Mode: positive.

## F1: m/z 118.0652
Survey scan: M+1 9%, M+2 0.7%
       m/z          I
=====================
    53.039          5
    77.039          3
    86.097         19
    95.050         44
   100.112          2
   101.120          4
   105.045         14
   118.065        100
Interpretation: Ion formula C8H8N+; adduct and structure open. Elutes at 258 s. Collision energy 35.

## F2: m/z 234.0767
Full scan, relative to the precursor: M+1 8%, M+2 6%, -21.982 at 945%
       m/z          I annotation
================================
    57.071          3
   112.074         16 C4H11NNaO+
   144.993         81 C3H6NaO3S+
   178.123          9
   186.020          3
   187.883         13
   210.899          7
   221.946          3
   234.077        100 C7H17NNaO4S+ precursor
Interpretation: Tentatively C[N+](C)(CCO)CCCS(=O)(=O)[O-] (C7H17NO4S, [M+Na]+). Likely class: Organic sulfonic acids and derivatives. Confidence 0.54. Elutes at 259 s. Collision energy 35.
Structure candidates for C7H17NO4S [M+Na]+, most likely first: C[N+](C)(CCO)CCCS(=O)(=O)[O-], p=0.54; other, p=0.46

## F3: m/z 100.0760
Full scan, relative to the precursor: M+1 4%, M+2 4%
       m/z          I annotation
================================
    55.019          1   C3H3O+
    55.055          1    C4H7+
    57.071          1    C4H9+
    58.029          2  C2H4NO+
    58.066          1   C3H8N+
    69.034          1   C4H5O+
    72.045          7  C3H6NO+
    72.081          1  C4H10N+
    82.066          2   C5H8N+
    83.050          1   C5H7O+
    83.086          3
    89.986          1
    93.924          1
   100.076        100 C5H10NO+ precursor
Interpretation: Likely formula C5H9NO ([M+H]+, ion C5H10NO+). Confidence 0.87. Elutes at 260 s. Collision energy 35.
Structure candidates for C5H9NO [M+H]+, most likely first: Butyl isocyanate, CCCCN=C=O, p=0.16; 4-ethylazetidin-2-one, CCC1CC(=O)N1, p=0.07; other, p=0.77

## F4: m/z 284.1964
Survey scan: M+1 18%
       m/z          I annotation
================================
    57.071         12    C4H9+
    73.029         18  C3H5O2+
    99.044         98  C5H7O2+
   117.055         14  C5H9O3+
   161.081         11
   193.134         32 C11H17N2O+
   217.025         46
   221.129         16 C12H17N2O2+
   239.139        100 C12H19N2O3+
   249.134         19
   257.312         10
   267.144         20
   271.783         11
   284.197         11 C14H26N3O3+ precursor
Interpretation: Best ion formula, uncertain: C14H26N3O3+. This scan alone may not settle the call. Confidence 0.84. Elutes at 262 s. Collision energy 35.

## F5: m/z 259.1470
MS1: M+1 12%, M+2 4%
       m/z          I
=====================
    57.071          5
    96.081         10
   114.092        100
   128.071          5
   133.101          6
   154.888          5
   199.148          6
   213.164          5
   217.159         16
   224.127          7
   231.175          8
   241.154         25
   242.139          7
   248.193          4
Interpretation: Tentative formulas, best first: C12H23N2O2S+ 0.50. Under C12H23N2O2S+: peaks explained: 133.101 C10H13+, 128.071 C6H10NO2+, 114.092 C6H12NO+, 96.081 C6H10N+, 57.071 C4H9+. Elutes at 262 s. Collision energy 35.

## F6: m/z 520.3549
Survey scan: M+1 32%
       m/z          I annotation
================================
    62.095         25
   192.177         22
   208.857         27
   251.046         71 C12H12O4P+
   307.109         50 C16H20O4P+
   363.173        100 C20H28O4P+
   475.297         93 C28H44O4P+
Interpretation: Tentatively bis(2,4-ditert-butylphenyl) ethyl phosphate, CCOP(=O)(Oc1ccc(C(C)(C)C)cc1C(C)(C)C)Oc1ccc(C(C)(C)C)cc1C(C)(C)C (C30H47O4P, [M+NH4]+). This scan alone may not settle the call. Confidence 0.70. Elutes at 266 s. Collision energy 35.
Structure candidates for C30H47O4P [M+NH4]+, most likely first: bis(2,4-ditert-butylphenyl) ethyl phosphate, CCOP(=O)(Oc1ccc(C(C)(C)C)cc1C(C)(C)C)Oc1ccc(C(C)(C)C)cc1C(C)(C)C, p=0.70; other, p=0.30

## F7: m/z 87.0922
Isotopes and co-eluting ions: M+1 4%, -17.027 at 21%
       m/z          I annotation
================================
    70.066        100   C4H8N+
    87.092         31 C4H11N2+ precursor
Interpretation: Likely formula C4H10N2 ([M+H]+, ion C4H11N2+). Confidence 0.85. Elutes at 266 s. Collision energy 35.
Structure candidates for C4H10N2 [M+H]+, most likely first: 2-methylprop-1-ene-1,1-diamine, CC(C)=C(N)N, p=0.11; 1-imino-2-methylpropan-2-amine, CC(C)(N)C=N, p=0.04; but-3-ene-1,1-diamine, C=CCC(N)N, p=0.04; 2-(methylideneamino)propan-2-amine, C=NC(C)(C)N, p=0.04; pyrrolidin-3-amine, NC1CCNC1, p=0.03; other, p=0.74

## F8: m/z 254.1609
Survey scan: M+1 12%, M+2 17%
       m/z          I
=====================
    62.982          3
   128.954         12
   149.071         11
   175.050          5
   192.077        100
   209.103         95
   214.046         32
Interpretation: Precursor loses C2H7N to 209.103. Fragments with one fitting formula: 149.071 C8H9N2O+. Elutes at 266 s. Collision energy 35.

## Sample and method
Mass spectrometer: Q Exactive
Study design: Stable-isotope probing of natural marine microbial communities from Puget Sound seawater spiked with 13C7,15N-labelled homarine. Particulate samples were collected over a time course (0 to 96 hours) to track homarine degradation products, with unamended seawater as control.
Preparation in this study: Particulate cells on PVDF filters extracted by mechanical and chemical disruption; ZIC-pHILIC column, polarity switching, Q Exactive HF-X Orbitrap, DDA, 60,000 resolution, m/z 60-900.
Method: HILIC positive mode DDA
Run type: pooled QC
Sample metadata: material: Marine particulate matter
Study: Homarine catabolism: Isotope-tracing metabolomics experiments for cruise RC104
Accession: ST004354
